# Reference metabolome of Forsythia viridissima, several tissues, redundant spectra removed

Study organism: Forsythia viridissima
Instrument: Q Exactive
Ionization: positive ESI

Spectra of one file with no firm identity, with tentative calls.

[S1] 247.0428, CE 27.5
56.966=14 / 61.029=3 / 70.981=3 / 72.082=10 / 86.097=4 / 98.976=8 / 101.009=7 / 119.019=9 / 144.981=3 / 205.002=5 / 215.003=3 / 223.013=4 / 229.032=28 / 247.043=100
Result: Neutral losses: H2O to 229.032. Formula: undetermined. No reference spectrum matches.

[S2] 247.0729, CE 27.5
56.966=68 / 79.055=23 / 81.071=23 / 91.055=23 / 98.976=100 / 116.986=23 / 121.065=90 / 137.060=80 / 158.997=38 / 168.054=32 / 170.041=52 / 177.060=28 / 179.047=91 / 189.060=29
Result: Low-mass fragments fit 121.065 C8H9O+, 91.055 C7H7+. Formula: undetermined. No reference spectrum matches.

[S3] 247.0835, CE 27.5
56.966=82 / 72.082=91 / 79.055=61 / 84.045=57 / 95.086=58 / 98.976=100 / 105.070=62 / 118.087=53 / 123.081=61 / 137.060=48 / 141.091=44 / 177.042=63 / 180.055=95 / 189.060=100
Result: Low-mass fragments fit 123.081 C8H11O+, 105.070 C8H9+, 95.086 C7H11+. Formula: undetermined. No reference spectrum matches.
